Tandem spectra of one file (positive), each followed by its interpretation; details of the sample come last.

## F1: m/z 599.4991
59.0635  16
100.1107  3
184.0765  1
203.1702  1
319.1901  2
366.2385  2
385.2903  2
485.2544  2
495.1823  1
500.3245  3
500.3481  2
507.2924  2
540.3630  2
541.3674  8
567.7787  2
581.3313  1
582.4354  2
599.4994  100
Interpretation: Tentative composition C34H67N2O6+. Another ion of the same compound would help confirm this. Observed at 107 s.

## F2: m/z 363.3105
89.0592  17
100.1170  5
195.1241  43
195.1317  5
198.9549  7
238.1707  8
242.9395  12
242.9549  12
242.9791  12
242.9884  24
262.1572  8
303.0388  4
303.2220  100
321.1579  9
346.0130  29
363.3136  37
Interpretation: Tentative composition C20H43O5+. A better scan would help confirm this. Observed at 108 s.

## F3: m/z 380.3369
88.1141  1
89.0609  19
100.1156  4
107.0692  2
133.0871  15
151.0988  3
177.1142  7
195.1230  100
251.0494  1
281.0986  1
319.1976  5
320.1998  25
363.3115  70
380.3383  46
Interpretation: [M+NH4]+ of C20H42O5; probably 3,6,9,12-Tetraoxatetracosan-1-ol, CCCCCCCCCCCCOCCOCCOCCOCCO or a near isomer. Class: Organooxygen compounds. Estimated probability 0.78. Observed at 109 s.
Ranked candidates for C20H42O5 [M+NH4]+: 3,6,9,12-Tetraoxatetracosan-1-ol, CCCCCCCCCCCCOCCOCCOCCOCCO (0.78); 2-[2-[2-[2-(3-methylundecoxy)ethoxy]ethoxy]ethoxy]ethanol, CCCCCCCCC(C)CCOCCOCCOCCOCCO (0.04); something else (0.18)
Annotated peaks: 380.3383: precursor; 363.3115: C20H43O5+ (loss of NH3); 195.1230: C8H19O5+

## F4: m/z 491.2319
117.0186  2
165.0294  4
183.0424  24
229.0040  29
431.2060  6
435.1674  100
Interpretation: Tentative composition C23H41O7P2+. Observed at 109 s.

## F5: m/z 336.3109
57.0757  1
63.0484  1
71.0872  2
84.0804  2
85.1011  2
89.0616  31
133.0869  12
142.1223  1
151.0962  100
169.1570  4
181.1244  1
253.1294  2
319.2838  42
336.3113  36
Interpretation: [M+NH4]+ of C18H38O4; probably Triethylene Glycol Monododecyl Ether, CCCCCCCCCCCCOCCOCCOCCO or a near isomer. Class: Organooxygen compounds. Estimated probability 0.70. Observed at 111 s.
Ranked candidates for C18H38O4 [M+NH4]+: Triethylene Glycol Monododecyl Ether, CCCCCCCCCCCCOCCOCCOCCO (0.70); 2-[2-[2-(10-methylundecoxy)ethoxy]ethoxy]ethanol, CC(C)CCCCCCCCCOCCOCCOCCO (0.06); 2-[2-[2-(3-methylundecoxy)ethoxy]ethoxy]ethanol, CCCCCCCCC(C)CCOCCOCCOCCO (0.05); 2-[2-[2-(9-methylundecoxy)ethoxy]ethoxy]ethanol, CCC(C)CCCCCCCCOCCOCCOCCO (0.04); 2-[2-[2-(5-methylundecoxy)ethoxy]ethoxy]ethanol, CCCCCCC(C)CCCCOCCOCCOCCO (0.03); something else (0.12)
Annotated peaks: 336.3113: precursor; 319.2838: C18H39O4+ (loss of NH3); 151.0962: C6H15O4+

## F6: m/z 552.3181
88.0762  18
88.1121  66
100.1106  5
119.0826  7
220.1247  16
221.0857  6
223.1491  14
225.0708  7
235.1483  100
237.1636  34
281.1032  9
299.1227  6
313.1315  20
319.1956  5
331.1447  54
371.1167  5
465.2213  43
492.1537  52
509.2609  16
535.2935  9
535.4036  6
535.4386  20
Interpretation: Low-mass fragments fit 88.1121 C5H14N+, 88.0762 C4H10NO+. Observed at 112 s.

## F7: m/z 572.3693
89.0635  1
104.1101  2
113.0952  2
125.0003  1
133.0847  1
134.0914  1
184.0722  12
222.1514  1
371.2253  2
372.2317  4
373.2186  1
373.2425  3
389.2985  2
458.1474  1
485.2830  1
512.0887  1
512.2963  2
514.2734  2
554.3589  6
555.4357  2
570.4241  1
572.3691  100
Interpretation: Likely formula C30H54NO7P ([M+H]+, ion C30H55NO7P+). Class: Glycerophospholipids. A better scan would help confirm this. Estimated probability 0.76. Observed at 112 s.
Annotated peaks: 572.3691: precursor; 554.3589: C30H53NO6P+ (loss of H2O); 372.2317: C19H35NO4P+; 371.2253: C19H34NO4P+•; 184.0722: C9H12O4+•; 125.0003: C2H6O4P+

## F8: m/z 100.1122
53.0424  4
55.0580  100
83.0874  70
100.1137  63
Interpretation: The ion is C6H14N+. Observed at 114 s.

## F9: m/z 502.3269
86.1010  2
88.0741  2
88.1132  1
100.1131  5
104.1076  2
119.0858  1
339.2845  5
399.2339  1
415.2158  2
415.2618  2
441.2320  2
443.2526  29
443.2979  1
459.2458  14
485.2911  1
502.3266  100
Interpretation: Likely the lipid LPC O-16:1 (C24H50NO6P, [M+Na]+). Estimated probability 0.81. Observed at 115 s.
Annotated peaks: 502.3266: precursor; 443.2526: C21H41NaO6P+ (loss of C3H9N); 119.0858: C9H11+; 104.1076: C5H14NO+; 100.1131: C6H14N+; 88.1132: C5H14N+

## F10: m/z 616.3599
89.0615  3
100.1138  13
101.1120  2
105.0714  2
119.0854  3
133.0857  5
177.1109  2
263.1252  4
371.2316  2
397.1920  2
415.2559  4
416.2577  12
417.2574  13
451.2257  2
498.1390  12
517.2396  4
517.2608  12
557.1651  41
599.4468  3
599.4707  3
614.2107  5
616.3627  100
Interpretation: Tentative composition C29H56NNaO9P+. Another ion of the same compound would help confirm this. Observed at 115 s.

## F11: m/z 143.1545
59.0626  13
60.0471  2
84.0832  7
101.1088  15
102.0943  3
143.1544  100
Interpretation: Tentative composition C8H19N2+. A better scan would help confirm this. Observed at 116 s.

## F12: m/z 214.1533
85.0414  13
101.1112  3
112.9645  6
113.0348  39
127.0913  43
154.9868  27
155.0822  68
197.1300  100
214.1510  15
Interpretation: Tentative composition C10H20N3O2+. Estimated probability 0.74. Observed at 116 s.
Annotated peaks: 197.1300: C10H17N2O2+ (loss of NH3); 155.0822: C7H11N2O2+ (loss of C3H9N); 113.0348: C4H5N2O2+

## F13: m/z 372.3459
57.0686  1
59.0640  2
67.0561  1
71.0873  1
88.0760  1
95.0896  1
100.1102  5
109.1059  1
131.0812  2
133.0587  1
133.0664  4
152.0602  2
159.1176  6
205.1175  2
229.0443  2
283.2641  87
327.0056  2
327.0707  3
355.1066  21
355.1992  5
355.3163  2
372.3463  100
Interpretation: The ion is C22H46NO3+. A better scan would help confirm this. Estimated probability 0.94. Observed at 117 s.
Ranked candidates for C22H46NO3 [M]+: 2-hexadecanoyloxyethyl-(2-hydroxyethyl)-dimethylazanium, CCCCCCCCCCCCCCCC(=O)OCC[N+](C)(C)CCO (0.29); something else (0.71)
Annotated peaks: 372.3463: precursor; 283.2641: C18H35O2+ (loss of C4H11NO); 159.1176: C12H15+

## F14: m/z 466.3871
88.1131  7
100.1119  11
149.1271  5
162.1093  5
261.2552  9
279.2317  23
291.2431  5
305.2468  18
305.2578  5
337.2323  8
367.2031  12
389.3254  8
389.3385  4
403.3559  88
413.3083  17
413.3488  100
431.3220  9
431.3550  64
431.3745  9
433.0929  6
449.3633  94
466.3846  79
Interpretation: Neutral losses: NH3 to 449.3633. Formula candidates: C28H52NO4+ (score 0.78, explains 67%). Under C28H52NO4+: assigned ions: 449.3633 C28H49O4+, 431.3550 C28H47O3+, 403.3559 C27H47O2+, 305.2468 C20H33O2+, 279.2317 C18H31O2+. Observed at 117 s.

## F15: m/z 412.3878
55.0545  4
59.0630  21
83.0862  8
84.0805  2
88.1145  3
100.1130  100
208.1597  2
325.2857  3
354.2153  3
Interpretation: Low-mass fragments fit 100.1130 C6H14N+, 83.0862 C6H11+. Formula candidates: C24H50N3O2+ (score 0.18, explains 65%). Observed at 119 s.

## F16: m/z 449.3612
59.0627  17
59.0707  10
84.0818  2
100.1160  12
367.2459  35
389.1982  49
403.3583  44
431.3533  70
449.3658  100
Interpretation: Tentative composition C28H49O4+. Observed at 119 s.

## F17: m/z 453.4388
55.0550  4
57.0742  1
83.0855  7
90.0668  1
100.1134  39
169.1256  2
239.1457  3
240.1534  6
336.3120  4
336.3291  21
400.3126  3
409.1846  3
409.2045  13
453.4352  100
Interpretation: Low-mass fragments fit 100.1134 C6H14N+, 83.0855 C6H11+, 55.0550 C4H7+. Observed at 119 s.

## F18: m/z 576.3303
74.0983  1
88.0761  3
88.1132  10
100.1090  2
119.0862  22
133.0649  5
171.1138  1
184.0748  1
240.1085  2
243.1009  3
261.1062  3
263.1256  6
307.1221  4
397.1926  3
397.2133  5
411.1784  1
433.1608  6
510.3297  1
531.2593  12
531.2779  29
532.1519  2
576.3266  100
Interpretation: Low-mass fragments fit 119.0862 C9H11+, 88.1132 C5H14N+, 88.0761 C4H10NO+. Observed at 120 s.

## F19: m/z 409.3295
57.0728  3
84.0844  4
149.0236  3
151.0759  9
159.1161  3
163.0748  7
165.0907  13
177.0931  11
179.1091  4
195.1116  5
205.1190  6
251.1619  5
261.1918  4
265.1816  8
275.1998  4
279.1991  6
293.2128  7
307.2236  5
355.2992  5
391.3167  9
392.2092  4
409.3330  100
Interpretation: Tentative composition C25H45O4+. A better scan would help confirm this. Observed at 122 s.

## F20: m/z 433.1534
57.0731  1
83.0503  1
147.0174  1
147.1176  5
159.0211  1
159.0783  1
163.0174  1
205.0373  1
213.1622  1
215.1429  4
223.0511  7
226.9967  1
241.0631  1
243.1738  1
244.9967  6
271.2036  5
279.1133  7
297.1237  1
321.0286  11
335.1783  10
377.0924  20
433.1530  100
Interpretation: Likely formula C24H27O4P ([M+Na]+, ion C24H27NaO4P+). Another ion of the same compound would help confirm this. Estimated probability 0.83. Observed at 124 s.
Annotated peaks: 433.1530: precursor; 377.0924: C20H19NaO4P+ (loss of C4H8); 321.0286: C16H11NaO4P+; 244.9967: C10H7NaO4P+; 215.1429: C15H19O+; 159.0783: C9H12NaO+; 147.1176: C11H15+; 147.0174: C3H9NaO3P+

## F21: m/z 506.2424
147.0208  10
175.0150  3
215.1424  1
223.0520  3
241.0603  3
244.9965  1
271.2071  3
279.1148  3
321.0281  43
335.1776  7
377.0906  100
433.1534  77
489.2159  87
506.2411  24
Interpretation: Likely formula C23H38O7P2 ([M+NH4]+, ion C23H42NO7P2+). Estimated probability 0.81. Observed at 125 s.
Ranked candidates for C23H38O7P2 [M+NH4]+: CC(C)(C)c1cc(C(C)(C)C)c(OP2OCC3(CO2)COP(=O)(O)OC3)c(C(C)(C)C)c1 (in silico) (0.18); something else (0.82)
Annotated peaks: 506.2411: precursor; 489.2159: C23H39O7P2+ (loss of NH3); 433.1534: C19H31O7P2+ (loss of C4H11N); 377.0906: C15H23O7P2+; 321.0281: C11H15O7P2+; 147.0208: C5H8O3P+

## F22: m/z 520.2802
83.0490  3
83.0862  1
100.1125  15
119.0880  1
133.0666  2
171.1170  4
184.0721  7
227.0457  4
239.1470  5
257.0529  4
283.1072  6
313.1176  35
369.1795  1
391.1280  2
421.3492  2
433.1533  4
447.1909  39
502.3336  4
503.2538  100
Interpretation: Neutral losses: NH3 to 503.2538. Formula candidates: C30H38N3O5+ (score 0.68, explains 81%). Under C30H38N3O5+: fragments: 503.2538 C30H35N2O5+, 447.1909 C26H27N2O5+, 313.1176 C17H17N2O4+, 283.1072 C16H15N2O3+, 184.0721 C7H10N3O3+, 100.1125 C6H14N+. Observed at 125 s.

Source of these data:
Sample origin: Homo sapiens
Clinical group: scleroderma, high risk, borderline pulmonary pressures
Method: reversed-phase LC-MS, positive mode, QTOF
Treatment: peak exercise
Material: plasma
Title: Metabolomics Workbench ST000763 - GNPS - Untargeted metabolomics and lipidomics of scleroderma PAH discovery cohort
Tags: Metabolomics Workbench, ST000763, MS analysis
Repository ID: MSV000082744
